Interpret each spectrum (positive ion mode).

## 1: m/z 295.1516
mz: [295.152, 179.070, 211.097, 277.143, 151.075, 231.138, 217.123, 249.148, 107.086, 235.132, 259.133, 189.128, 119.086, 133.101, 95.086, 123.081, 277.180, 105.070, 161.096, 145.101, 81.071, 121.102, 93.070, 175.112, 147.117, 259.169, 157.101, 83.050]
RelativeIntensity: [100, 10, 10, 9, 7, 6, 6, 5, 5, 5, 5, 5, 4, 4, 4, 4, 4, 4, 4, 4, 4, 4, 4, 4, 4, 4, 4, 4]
ann: ["precursor", null, "C11H15O4+ (C3H9NaO lost)", null, "C9H11O2+", null, "C14H17O2+ (H7NaO3 lost)", null, "C8H11+", null, null, "C13H17O+", "C9H11+", null, "C7H11+", "C8H11O+", null, "C8H9+", "C11H13O+", "C11H13+", "C6H9+", null, "C7H9+", "C12H15O+", "C11H15+", null, "C12H13+", "C5H7O+"]
Call: C14H24NaO5+; most likely C14H24O5 as [M+Na]+. No structure assigned. Another ion of the same compound would help confirm this. Confidence 0.84. Eluted at 7.0 min.

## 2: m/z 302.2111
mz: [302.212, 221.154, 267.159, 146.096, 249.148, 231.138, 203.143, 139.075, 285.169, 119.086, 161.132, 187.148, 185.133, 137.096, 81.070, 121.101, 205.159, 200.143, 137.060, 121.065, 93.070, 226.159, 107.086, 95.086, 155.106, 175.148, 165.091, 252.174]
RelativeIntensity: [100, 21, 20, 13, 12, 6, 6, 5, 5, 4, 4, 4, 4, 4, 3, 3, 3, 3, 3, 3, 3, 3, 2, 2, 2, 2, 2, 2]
ann: ["precursor", "C14H21O2+ (C5H7N lost)", null, "C10H12N+", null, "C15H19O2+ (C4H9N lost)", "C14H19O+ (C5H9NO lost)", "C8H11O2+", null, "C9H11+", "C12H17+", "C14H19+", "C14H17+", "C9H13O+", "C6H9+", null, "C14H21O+ (C5H7NO lost)", "C14H18N+", "C8H9O2+", "C8H9O+", "C7H9+", "C16H20N+ (C3H8O2 lost)", "C8H11+", "C7H11+", "C9H15O2+", "C13H19+", "C10H13O2+", null]
Call: Ion formula probably C19H28NO2+. Confidence 0.60. Eluted at 6.6 min.

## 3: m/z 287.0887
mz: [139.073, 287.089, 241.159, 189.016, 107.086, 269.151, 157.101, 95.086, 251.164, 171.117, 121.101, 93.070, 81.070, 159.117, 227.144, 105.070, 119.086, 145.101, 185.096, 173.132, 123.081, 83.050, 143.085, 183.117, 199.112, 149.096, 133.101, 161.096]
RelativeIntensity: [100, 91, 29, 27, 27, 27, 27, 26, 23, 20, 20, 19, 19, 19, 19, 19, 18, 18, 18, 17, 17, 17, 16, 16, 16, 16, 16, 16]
ann: ["C6H12NaO2+", "precursor", null, "C8H6NaO4+ (C6H10O lost)", "C8H11+", null, "C12H13+", "C7H11+", null, null, null, "C7H9+", "C6H9+", "C12H15+", null, "C8H9+", "C9H11+", "C11H13+", "C13H13O+", null, "C8H11O+", "C5H7O+", "C11H11+", null, null, "C10H13O+", null, "C11H13O+"]
Call: Ion formula probably C14H16NaO5+. Confidence 0.58. Eluted at 6.5 min.

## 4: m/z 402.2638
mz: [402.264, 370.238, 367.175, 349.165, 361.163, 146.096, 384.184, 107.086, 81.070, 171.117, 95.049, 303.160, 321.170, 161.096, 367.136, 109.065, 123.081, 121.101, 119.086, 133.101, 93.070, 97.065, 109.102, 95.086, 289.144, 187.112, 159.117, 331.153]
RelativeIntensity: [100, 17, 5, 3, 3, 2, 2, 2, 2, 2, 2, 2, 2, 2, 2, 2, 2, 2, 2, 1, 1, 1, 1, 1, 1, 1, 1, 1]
ann: ["precursor", "C23H32NO3+ (CH4O lost)", null, null, null, "C10H12N+", null, "C8H11+", "C6H9+", "C13H15+", "C6H7O+", "C18H23O4+ (C6H13N lost)", null, "C11H13O+", null, "C7H9O+", "C8H11O+", null, "C9H11+", null, "C7H9+", "C6H9O+", "C8H13+", "C7H11+", "C17H21O4+", "C13H15O+", "C12H15+", null]
Call: C24H36NO4+; most likely C24H35NO4 as [M+H]+. No structure assigned. Confidence 0.80. Eluted at 6.0 min.

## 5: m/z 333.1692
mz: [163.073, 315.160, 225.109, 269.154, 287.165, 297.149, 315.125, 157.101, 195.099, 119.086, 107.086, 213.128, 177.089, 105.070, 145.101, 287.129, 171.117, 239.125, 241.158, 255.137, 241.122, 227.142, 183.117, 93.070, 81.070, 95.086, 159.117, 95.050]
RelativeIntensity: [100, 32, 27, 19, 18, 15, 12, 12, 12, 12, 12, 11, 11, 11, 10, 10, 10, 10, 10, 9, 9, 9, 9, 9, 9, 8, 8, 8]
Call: Losses from the precursor: H2O to 315.160, 2 H2O to 297.149, CH2O2 to 287.165, CH2O2 + H2O to 269.154. Low-mass fragments fit 159.117 C12H15+, 157.101 C12H13+, 145.101 C11H13+, 119.086 C9H11+, 107.086 C8H11+, 105.070 C8H9+, 95.086 C7H11+, 95.050 C6H7O+, 93.070 C7H9+, 81.070 C6H9+. No formula scored well. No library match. Eluted at 5.4 min.

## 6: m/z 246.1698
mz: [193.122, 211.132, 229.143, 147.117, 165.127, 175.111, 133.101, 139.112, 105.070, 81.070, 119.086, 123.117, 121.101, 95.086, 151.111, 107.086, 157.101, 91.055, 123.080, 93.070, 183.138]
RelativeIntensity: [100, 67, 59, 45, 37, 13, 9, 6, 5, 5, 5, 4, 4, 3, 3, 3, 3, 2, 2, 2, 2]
ann: ["C12H17O2+ (2 H2O + NH3 lost)", "C12H19O3+ (H2O + NH3 lost)", "C12H21O4+ (NH3 lost)", "C11H15+ (CH9NO4 lost)", "C11H17O+ (CH7NO3 lost)", "C12H15O+ (H9NO3 lost)", null, "C9H15O+", "C8H9+", "C6H9+", "C9H11+", null, null, null, null, null, null, null, null, null, null]
Call: Tentatively the lipid FA 12:2;O2 (C12H20O4, [M+NH4]+). Confidence 0.69. Eluted at 6.9 min.

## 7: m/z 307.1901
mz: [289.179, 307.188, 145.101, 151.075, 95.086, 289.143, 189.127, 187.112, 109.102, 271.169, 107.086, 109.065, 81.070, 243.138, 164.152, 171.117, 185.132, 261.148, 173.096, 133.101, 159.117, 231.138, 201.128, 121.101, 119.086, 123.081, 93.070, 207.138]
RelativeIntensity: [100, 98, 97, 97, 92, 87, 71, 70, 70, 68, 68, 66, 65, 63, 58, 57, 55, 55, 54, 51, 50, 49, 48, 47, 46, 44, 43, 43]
ann: [null, "precursor", "C11H13+", "C9H11O2+", "C7H11+", null, "C13H17O+", "C13H15O+", "C8H13+", null, "C8H11+", "C7H9O+", "C6H9+", "C16H19O2+ (C2H8O2 lost)", null, "C13H15+", "C14H17+", null, "C12H13O+", null, "C12H15+", "C15H19O2+ (C3H8O2 lost)", "C14H17O+", null, "C9H11+", "C8H11O+", "C7H9+", "C13H19O2+"]
Call: The ion is C18H27O4+. Confidence 0.99. Eluted at 6.7 min.

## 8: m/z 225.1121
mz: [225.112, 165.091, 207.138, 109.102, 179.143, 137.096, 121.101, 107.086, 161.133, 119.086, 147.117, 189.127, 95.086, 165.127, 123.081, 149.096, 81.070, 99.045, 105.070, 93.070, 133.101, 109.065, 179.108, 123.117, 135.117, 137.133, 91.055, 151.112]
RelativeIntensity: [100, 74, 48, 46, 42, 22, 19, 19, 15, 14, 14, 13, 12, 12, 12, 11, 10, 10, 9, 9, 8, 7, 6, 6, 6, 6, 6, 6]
ann: ["precursor", "C10H13O2+ (C2H4O2 lost)", null, "C8H13+", null, "C9H13O+ (C3H4O3 lost)", null, "C8H11+", null, "C9H11+", "C11H15+ (CH2O4 lost)", null, "C7H11+", null, "C8H11O+", "C10H13O+ (C2H4O3 lost)", "C6H9+", "C5H7O2+", "C8H9+", "C7H9+", null, "C7H9O+", "C11H15O2+ (CH2O2 lost)", "C9H15+", "C10H15+ (C2H2O4 lost)", "C10H17+ (C2O4 lost)", "C7H7+", "C10H15O+ (C2H2O3 lost)"]
Call: C12H17O4+; most likely C12H16O4 as [M+H]+. No structure assigned. Confidence 0.84. Eluted at 7.0 min.

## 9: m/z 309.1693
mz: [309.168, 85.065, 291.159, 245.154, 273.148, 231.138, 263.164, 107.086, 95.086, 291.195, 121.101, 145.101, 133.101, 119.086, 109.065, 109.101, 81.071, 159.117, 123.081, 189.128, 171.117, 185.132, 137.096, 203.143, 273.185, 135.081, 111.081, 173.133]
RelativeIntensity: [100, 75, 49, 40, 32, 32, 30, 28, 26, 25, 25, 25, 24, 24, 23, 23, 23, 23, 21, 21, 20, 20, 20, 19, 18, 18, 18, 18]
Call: Losses from the precursor: H2O to 291.159, 2 H2O to 273.148, CH2O2 to 263.164, CH2O2 + H2O to 245.154. Low-mass fragments fit 173.133 C13H17+, 159.117 C12H15+, 145.101 C11H13+, 137.096 C9H13O+, 135.081 C9H11O+, 123.081 C8H11O+, 119.086 C9H11+, 111.081 C7H11O+, 109.101 C8H13+, 109.065 C7H9O+, 107.086 C8H11+, 95.086 C7H11+, 85.065 C5H9O+, 81.071 C6H9+. No formula scored well. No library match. Eluted at 6.7 min.

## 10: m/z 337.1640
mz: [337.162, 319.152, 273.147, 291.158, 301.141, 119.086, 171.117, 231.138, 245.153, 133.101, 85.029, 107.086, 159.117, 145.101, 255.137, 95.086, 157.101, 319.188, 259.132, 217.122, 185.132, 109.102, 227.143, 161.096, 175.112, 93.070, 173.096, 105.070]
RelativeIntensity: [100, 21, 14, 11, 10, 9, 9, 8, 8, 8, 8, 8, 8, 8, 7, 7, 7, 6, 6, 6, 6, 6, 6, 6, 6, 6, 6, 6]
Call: Losses from the precursor: CH2O2 to 291.158, C6H10O5 to 175.112, C6H12O6 to 157.101. Low-mass fragments fit 161.096 C11H13O+, 159.117 C12H15+, 157.101 C12H13+, 145.101 C11H13+, 119.086 C9H11+, 109.102 C8H13+, 107.086 C8H11+, 105.070 C8H9+, 95.086 C7H11+, 93.070 C7H9+, 85.029 C4H5O2+. No formula scored well. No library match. Eluted at 6.5 min.

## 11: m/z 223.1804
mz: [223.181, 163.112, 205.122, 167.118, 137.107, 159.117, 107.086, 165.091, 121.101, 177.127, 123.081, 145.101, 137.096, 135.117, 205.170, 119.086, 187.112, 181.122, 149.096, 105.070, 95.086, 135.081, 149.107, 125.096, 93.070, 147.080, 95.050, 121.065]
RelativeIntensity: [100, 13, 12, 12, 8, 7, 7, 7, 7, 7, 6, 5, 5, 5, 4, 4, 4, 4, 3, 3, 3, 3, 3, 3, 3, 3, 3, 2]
ann: ["precursor", "C11H15O+ (C2H8N2 lost)", null, "C9H15N2O+ (C4H8 lost)", "C8H13N2+ (C5H10O lost)", "C12H15+ (CH8N2O lost)", "C8H11+", null, null, "C12H17O+ (CH6N2 lost)", "C8H11O+", "C11H13+ (C2H10N2O lost)", "C9H13O+ (C4H10N2 lost)", "C10H15+ (C3H8N2O lost)", "C13H21N2+ (H2O lost)", "C9H11+", null, null, "C10H13O+ (C3H10N2 lost)", "C8H9+", "C7H11+", "C9H11O+ (C4H12N2 lost)", "C9H13N2+ (C4H10O lost)", "C8H13O+ (C5H10N2 lost)", "C7H9+", null, "C6H7O+", "C8H9O+"]
Call: Ion formula probably C13H23N2O+. The call may need more than this one scan. Confidence 0.70. Eluted at 5.4 min.

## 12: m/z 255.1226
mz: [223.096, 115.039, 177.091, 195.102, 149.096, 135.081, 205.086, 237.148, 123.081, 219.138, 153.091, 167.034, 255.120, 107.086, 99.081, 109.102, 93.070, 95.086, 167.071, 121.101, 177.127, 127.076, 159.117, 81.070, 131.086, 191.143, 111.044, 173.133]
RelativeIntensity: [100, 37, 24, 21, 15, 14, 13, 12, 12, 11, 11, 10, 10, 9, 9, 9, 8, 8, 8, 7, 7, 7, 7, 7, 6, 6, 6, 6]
ann: ["C12H15O4+ (CH4O lost)", "C5H7O3+", "C11H13O2+ (C2H6O3 lost)", "C11H15O3+ (C2H4O2 lost)", "C10H13O+", "C9H11O+", "C12H13O3+ (CH6O2 lost)", null, "C8H11O+", null, "C9H13O2+", "C8H7O4+ (C5H12O lost)", null, "C8H11+", "C6H11O+", "C8H13+", "C7H9+", "C7H11+", "C9H11O3+ (C4H8O2 lost)", null, "C12H17O+ (CH2O4 lost)", "C7H11O2+", "C12H15+ (CH4O5 lost)", "C6H9+", "C10H11+", null, "C6H7O2+", null]
Call: C13H19O5+; most likely C13H18O5 as [M+H]+. No structure assigned. Confidence 0.88. Eluted at 6.7 min.

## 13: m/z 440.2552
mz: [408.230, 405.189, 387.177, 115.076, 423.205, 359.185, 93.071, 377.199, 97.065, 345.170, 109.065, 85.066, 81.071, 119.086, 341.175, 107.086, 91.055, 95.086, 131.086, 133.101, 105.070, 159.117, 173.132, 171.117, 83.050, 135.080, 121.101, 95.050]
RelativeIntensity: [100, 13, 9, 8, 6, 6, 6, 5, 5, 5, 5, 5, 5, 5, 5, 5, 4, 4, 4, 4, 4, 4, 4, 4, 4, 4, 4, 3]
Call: Losses from the precursor: CH4O to 408.230. Low-mass fragments fit 119.086 C9H11+, 115.076 C6H11O2+, 109.065 C7H9O+, 97.065 C6H9O+, 93.071 C7H9+. Tentative formulas, best first: C23H39NO5P+ (67% of fragment height). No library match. Eluted at 7.3 min.

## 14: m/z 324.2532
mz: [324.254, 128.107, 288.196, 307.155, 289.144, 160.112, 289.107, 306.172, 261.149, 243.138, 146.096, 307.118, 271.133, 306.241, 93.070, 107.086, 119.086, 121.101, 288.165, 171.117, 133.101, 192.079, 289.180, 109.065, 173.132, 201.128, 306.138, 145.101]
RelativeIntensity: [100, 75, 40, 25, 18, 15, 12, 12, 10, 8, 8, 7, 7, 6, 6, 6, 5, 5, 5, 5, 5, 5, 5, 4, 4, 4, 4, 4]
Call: The ion is C19H34NO3+. Eluted at 5.8 min.

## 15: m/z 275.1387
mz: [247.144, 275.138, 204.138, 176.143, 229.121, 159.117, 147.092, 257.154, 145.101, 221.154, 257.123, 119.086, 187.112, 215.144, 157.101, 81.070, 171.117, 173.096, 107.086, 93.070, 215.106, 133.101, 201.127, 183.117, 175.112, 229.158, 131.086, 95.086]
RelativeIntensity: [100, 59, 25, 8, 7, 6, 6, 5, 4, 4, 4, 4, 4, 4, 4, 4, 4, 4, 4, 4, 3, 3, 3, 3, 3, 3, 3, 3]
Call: Losses from the precursor: CO to 247.144. Tentative formulas, best first: C15H19N2O3+ (67% of fragment height). The first would be C15H18N2O3 as [M+H]+. Under C15H19N2O3+: main product ions: 247.144 C14H19N2O2+, 204.138 C13H18NO+, 187.112 C13H15O+, 176.143 C12H18N+, 159.117 C12H15+, 147.092 C9H11N2+, 145.101 C11H13+, 119.086 C9H11+. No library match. Eluted at 6.4 min.

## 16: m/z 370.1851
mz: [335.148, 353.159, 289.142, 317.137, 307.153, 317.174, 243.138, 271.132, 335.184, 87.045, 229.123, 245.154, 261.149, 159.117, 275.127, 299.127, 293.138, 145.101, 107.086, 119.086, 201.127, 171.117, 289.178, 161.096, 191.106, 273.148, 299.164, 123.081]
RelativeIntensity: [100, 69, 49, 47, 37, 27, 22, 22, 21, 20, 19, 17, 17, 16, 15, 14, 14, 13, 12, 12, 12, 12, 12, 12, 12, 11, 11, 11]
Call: C18H28NO7+; most likely C18H24O7 as [M+NH4]+. No structure assigned. Eluted at 5.6 min.

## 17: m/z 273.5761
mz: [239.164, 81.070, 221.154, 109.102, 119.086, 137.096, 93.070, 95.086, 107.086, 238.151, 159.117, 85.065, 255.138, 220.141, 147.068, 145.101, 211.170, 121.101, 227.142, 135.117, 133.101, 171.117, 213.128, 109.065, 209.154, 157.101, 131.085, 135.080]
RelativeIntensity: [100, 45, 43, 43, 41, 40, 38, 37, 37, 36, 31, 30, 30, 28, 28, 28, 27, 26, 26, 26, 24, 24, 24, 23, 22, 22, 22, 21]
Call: No formula scored well. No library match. Eluted at 7.7 min.

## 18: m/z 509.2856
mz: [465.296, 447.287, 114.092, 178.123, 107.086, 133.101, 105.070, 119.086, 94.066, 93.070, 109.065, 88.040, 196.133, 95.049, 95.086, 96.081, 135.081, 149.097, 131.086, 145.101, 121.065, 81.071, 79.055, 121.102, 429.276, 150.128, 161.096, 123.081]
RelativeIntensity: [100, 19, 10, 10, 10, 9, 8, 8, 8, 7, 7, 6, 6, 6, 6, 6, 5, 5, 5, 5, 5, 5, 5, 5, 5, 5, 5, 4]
ann: ["C25H41N2O6+ (CO2 lost)", "C25H39N2O5+ (CH2O3 lost)", "C6H12NO+", "C11H16NO+", "C8H11+", null, "C8H9+", "C9H11+", "C6H8N+", "C7H9+", "C7H9O+", "C3H6NO2+", "C11H18NO2+", "C6H7O+", "C7H11+", "C6H10N+", "C9H11O+", "C10H13O+", "C10H11+", "C11H13+", "C8H9O+", "C6H9+", "C6H7+", null, "C25H37N2O4+ (CH4O4 lost)", "C10H16N+", "C11H13O+", "C8H11O+"]
Call: Ion formula probably C26H41N2O8+. Confidence 0.65. Eluted at 5.2 min.

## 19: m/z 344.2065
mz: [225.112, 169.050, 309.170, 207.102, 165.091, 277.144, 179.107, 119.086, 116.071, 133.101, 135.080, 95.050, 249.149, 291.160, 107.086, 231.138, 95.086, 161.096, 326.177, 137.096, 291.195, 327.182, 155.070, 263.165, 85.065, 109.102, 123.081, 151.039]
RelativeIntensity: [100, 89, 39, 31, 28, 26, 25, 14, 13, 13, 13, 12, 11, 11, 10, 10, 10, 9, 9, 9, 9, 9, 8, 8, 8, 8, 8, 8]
ann: ["C12H17O4+", "C8H9O4+", "C17H25O5+ (H2O + NH3 lost)", null, "C10H13O2+", "C16H21O4+ (CH9NO2 lost)", "C11H15O2+", "C9H11+", null, null, "C9H11O+", "C6H7O+", "C15H21O3+ (C2H9NO3 lost)", "C17H23O4+ (2 H2O + NH3 lost)", "C8H11+", "C15H19O2+", "C7H11+", "C11H13O+", null, "C9H13O+", null, "C17H27O6+ (NH3 lost)", "C8H11O3+", "C16H23O3+ (CH7NO3 lost)", "C5H9O+", "C8H13+", "C8H11O+", "C8H7O3+"]
Call: Ion formula probably C17H30NO6+. The call may need more than this one scan. Confidence 0.76. Eluted at 7.3 min.

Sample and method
Source given for the study: environmental samples
Acquired on: Q Exactive
Preparation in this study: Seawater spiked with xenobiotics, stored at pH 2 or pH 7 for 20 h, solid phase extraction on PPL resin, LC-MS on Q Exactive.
Setting: coastal seawater pier
Treatment: xenobiotic mix spike
Time: 20 h
Storage ph: 7
Material: seawater extracted on PPL resin
Dose: 100 ng
Dataset: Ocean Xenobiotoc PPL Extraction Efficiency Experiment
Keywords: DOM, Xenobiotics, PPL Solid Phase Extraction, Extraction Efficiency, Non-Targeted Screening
